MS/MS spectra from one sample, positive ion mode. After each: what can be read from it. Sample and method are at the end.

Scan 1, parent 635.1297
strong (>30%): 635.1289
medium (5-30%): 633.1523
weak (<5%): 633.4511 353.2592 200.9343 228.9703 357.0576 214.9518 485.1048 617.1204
Likely inorganic or metal-containing ion. This scan alone may not settle the call. tR 6.0 min.

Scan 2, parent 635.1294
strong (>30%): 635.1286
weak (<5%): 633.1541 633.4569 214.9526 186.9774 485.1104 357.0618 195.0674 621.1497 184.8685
Likely inorganic or metal-containing ion. This scan alone may not settle the call. tR 6.0 min.

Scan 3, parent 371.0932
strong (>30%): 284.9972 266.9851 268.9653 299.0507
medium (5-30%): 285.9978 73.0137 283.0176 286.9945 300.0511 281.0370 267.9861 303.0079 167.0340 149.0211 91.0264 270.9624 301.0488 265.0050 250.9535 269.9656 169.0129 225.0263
Probably not a sample metabolite as such: iron adduct ion, FeC14H23N2O6+. This scan alone may not settle the call. tR 6.1 min.

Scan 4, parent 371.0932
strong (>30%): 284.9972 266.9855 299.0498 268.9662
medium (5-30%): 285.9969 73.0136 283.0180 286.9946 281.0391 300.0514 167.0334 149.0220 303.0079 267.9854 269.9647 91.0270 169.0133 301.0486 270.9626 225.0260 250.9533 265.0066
Probably not a sample metabolite as such: iron adduct ion, FeC14H23N2O6+. This scan alone may not settle the call. tR 6.2 min.

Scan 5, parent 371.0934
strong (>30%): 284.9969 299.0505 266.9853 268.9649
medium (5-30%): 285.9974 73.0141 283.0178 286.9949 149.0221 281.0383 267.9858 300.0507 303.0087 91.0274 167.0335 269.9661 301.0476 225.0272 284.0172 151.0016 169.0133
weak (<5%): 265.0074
Probably not a sample metabolite as such: iron adduct ion, FeC14H23N2O6+. This scan alone may not settle the call. tR 6.2 min.

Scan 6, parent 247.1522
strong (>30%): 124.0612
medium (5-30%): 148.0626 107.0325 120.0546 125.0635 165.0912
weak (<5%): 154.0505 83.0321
Unassigned. tR 6.5 min.

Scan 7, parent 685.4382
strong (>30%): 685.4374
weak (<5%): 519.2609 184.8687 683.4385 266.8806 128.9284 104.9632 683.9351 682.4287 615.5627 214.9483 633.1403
Ion formula probably C42H63NaO4P+. This ion alone may not settle the call. tR 6.6 min.

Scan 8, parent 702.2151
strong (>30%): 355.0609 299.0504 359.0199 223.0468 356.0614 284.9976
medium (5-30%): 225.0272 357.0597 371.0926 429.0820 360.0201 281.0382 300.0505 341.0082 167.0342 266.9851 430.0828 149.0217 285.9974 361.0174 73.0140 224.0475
Formula candidates: C32H36N3O15+, score 0.09. tR 6.9 min.

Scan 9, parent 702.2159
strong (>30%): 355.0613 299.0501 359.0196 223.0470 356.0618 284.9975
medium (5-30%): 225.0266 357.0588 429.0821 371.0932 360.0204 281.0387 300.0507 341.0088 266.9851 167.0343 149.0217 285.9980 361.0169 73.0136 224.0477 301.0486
Formula candidates: C32H36N3O15+, score 0.08. tR 6.9 min.

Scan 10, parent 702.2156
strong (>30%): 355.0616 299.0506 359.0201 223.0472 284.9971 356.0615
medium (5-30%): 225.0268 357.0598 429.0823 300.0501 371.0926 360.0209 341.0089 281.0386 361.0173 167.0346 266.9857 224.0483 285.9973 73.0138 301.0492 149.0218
Formula candidates: C32H36N3O15+, score 0.10. tR 6.9 min.

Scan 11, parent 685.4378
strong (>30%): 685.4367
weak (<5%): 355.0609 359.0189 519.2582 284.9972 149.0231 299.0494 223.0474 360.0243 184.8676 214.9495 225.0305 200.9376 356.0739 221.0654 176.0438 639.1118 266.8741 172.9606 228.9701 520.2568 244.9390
Ion formula probably C42H63NaO4P+. This ion alone may not settle the call. tR 6.9 min.

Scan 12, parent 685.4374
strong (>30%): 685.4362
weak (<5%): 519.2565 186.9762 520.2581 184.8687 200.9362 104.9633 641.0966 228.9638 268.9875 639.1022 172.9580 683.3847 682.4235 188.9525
Composition C42H63NaO4P+; not identified further. This ion alone may not settle the call. tR 7.0 min.

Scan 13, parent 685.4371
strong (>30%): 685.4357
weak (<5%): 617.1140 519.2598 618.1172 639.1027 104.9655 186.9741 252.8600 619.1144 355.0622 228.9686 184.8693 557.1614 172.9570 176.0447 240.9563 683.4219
Composition C42H63NaO4P+; not identified further. This ion alone may not settle the call. tR 7.0 min.

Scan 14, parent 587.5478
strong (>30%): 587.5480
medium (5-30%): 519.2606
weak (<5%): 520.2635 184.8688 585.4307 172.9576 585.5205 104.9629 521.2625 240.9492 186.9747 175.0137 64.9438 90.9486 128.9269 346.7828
Likely inorganic or metal-containing ion. This scan alone may not settle the call. tR 7.1 min.

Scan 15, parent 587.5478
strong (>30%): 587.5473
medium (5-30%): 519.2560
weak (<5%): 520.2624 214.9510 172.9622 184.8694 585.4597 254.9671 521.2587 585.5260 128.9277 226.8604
Likely inorganic or metal-containing ion. This scan alone may not settle the call. tR 7.1 min.

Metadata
MS platform: impact HD
Sample metadata: run type: blank
Title: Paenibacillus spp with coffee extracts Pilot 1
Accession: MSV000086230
